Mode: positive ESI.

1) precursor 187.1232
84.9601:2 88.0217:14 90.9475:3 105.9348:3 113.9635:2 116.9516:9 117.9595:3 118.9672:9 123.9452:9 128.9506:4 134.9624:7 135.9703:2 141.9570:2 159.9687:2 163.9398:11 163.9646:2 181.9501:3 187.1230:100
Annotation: Likely inorganic or metal-containing ion. tR 527 s.

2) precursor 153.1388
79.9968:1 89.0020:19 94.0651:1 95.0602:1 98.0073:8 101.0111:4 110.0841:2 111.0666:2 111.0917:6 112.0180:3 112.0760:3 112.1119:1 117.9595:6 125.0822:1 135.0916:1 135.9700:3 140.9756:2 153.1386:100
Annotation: Ion formula probably C9H17N2+. This spectrum alone may not be enough to confirm it. tR 463 s.

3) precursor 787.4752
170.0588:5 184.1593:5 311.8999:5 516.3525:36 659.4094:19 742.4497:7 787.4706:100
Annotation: Ion formula probably C37H64N8NaO9+. Another ion of the same compound would help confirm this. tR 166 s.
Assigned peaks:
- 170.0588 C9H6N4+•
- 742.4497 C36H61N7NaO8+ (CH3NO lost)
- 787.4706 C37H64N8NaO9+ precursor

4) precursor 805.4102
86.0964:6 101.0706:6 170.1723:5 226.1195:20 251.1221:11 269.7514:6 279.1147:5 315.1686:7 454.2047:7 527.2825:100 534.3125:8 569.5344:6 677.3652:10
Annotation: Low-mass fragments fit 101.0706 C4H9N2O+, 86.0964 C5H12N+. tR 159 s.

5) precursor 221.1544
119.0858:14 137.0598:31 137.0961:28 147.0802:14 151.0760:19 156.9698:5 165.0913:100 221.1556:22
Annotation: Tentatively 2,6-Di-tert-butyl-1,4-benzoquinone, CC(C)(C)C1=CC(=O)C=C(C(C)(C)C)C1=O (C14H20O2, [M+H]+). tR 307 s.
Assigned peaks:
- 119.0858 C9H11+
- 137.0598 C8H9O2+ (C6H12 lost)
- 137.0961 C9H13O+ (C5H8O lost)
- 147.0802 C10H11O+ (C4H10O lost)
- 151.0760 C9H11O2+ (C5H10 lost)
- 165.0913 C10H13O2+ (C4H8 lost)
- 221.1556 C14H21O2+ precursor
Structure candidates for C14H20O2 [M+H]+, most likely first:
- 2,6-Di-tert-butyl-1,4-benzoquinone, CC(C)(C)C1=CC(=O)C=C(C(C)(C)C)C1=O 0.63
- CC(C)(C)C1=CC(=O)C(C(C)(C)C)=CC1=O 0.07
- 2,2,5,7,8-Pentamethyl-6-chromanol, Cc1c(C)c2c(c(C)c1O)CCC(C)(C)O2 0.06
- 2,6-di(butan-2-yl)cyclohexa-2,5-diene-1,4-dione, CCC(C)C1=CC(=O)C=C(C(C)CC)C1=O 0.04
- other 0.20

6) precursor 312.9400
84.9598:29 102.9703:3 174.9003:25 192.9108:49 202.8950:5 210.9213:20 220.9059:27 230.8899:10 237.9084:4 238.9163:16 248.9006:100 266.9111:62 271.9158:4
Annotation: Likely inorganic or metal-containing ion. tR 466 s.

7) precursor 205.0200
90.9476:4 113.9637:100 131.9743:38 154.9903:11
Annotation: Likely inorganic or metal-containing ion. tR 464 s.

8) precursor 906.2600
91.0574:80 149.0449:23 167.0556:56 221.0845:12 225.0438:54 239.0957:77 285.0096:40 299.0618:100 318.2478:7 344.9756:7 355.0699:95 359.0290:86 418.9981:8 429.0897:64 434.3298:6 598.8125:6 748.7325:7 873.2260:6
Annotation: Likely siloxane background ion. tR 351 s.

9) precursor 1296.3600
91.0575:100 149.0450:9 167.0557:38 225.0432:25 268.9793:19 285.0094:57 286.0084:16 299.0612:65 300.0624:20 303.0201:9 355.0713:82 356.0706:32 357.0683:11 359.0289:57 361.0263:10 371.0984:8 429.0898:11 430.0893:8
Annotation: Likely siloxane background ion. tR 356 s.

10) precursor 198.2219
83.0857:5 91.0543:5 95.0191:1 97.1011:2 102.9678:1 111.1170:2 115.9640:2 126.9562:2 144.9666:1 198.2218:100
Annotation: Ion formula C13H28N+; adduct and structure open. tR 474 s.

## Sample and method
MS platform: Q Exactive
Run details: run type: medium control; medium: LB
Title: Pseud Bac timecourse
MassIVE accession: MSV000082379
